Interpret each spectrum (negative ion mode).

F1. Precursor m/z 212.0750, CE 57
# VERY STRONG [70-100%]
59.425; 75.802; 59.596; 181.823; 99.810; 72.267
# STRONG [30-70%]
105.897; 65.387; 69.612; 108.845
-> Ion formula probably C10H14NO2S-. Some main peaks are unassigned, so the spectrum may be mixed. Retention time: 12 s.

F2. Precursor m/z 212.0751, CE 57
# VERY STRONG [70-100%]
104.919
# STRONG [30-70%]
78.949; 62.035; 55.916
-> Ion formula probably C10H14NO2S-. Some main peaks are unassigned, so the spectrum may be mixed. Retention time: 21 s.

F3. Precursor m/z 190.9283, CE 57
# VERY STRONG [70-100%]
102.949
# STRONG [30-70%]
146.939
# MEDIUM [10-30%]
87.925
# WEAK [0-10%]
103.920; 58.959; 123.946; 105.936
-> Reads as inorganic or metal-containing ion. Estimated probability 0.80. Retention time: 61 s.

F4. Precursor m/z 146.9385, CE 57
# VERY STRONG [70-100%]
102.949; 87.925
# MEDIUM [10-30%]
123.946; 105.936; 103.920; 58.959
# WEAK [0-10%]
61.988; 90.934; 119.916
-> Reads as inorganic or metal-containing ion. Estimated probability 0.80. Retention time: 61 s.

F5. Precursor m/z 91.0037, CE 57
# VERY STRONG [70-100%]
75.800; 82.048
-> Ion formula probably C2H3O4-. This scan alone may not settle the call. Retention time: 61 s.

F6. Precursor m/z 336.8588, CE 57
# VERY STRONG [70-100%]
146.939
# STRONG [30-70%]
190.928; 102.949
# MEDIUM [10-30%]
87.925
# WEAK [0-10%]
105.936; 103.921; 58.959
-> Reads as inorganic or metal-containing ion. Estimated probability 0.80. Retention time: 61 s.

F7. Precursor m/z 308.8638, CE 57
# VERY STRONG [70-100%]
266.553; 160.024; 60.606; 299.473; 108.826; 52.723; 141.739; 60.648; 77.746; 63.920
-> Reads as inorganic or metal-containing ion. This scan alone may not settle the call. Estimated probability 0.78. Retention time: 62 s.

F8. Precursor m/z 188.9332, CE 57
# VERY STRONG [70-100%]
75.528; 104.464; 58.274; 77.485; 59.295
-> Reads as inorganic or metal-containing ion. This scan alone may not settle the call. Estimated probability 0.73. Retention time: 62 s.

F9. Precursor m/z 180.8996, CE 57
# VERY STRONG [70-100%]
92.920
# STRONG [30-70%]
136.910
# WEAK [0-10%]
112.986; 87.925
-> Reads as inorganic or metal-containing ion. This scan alone may not settle the call. Estimated probability 0.78. Retention time: 62 s.

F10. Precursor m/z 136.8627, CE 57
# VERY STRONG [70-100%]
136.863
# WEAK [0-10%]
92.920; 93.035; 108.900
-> Reads as inorganic or metal-containing ion. This scan alone may not settle the call. Estimated probability 0.78. Retention time: 62 s.

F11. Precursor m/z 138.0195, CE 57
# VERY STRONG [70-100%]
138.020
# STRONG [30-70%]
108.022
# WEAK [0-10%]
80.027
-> C6H4NO3-; most likely C6H5NO3 as [M-H]-. No structure assigned. Retention time: 63 s.

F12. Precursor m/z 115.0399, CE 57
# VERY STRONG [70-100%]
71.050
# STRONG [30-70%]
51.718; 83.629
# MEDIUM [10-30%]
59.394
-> The ion is C5H7O3-. This scan alone may not settle the call. Some main peaks are unassigned, so the spectrum may be mixed. Retention time: 63 s.

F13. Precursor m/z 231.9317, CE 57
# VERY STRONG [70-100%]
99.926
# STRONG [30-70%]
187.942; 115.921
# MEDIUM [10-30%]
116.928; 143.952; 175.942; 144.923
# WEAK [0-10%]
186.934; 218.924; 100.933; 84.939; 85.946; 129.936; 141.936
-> Reads as inorganic or metal-containing ion. Estimated probability 0.80. Retention time: 63 s.

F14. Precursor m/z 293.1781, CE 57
# VERY STRONG [70-100%]
96.960 [HO4S-]; 293.179 [C14H29O4S- precursor]
# MEDIUM [10-30%]
193.160 [C13H21O-]; 79.957
# WEAK [0-10%]
136.089; 249.186; 192.116; 95.952
-> [M-H]- of C14H30O4S; a weak lead is Myristyl sulfate, CCCCCCCCCCCCCCOS(=O)(=O)O or something close to it. Likely class: Organic sulfuric acids and derivatives. Estimated probability 0.56. Retention time: 63 s.
Candidates for C14H30O4S [M-H]-, with the chance of each: Myristyl sulfate, CCCCCCCCCCCCCCOS(=O)(=O)O, p=0.56; sodium-tetradecyl-sulfate, CCCCC(CC)CCC(CC(C)C)OS(=O)(=O)O, p=0.23; none of these, p=0.21

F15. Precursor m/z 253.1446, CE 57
# VERY STRONG [70-100%]
209.155 [C13H21O2- loss of CO2]
# MEDIUM [10-30%]
253.145 [C14H21O4- precursor]
# WEAK [0-10%]
219.071; 217.850; 211.935
-> C14H21O4-; most likely C14H22O4 as [M-H]-. No structure assigned. Estimated probability 0.89. Retention time: 65 s.
Candidates for C14H22O4 [M-H]-, with the chance of each: C=C1C(=O)OC(CCCCCCCC)C1C(=O)O, p=0.14; none of these, p=0.86

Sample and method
Sample origin: Homo sapiens
Mass spectrometer: Thermo Q Exactive HF hybrid Orbitrap
Treatment: mock infection (DMEM only)
Time: 4 days
Material: A549 cells
Strain: A549
Sample: genotype: Human
Title: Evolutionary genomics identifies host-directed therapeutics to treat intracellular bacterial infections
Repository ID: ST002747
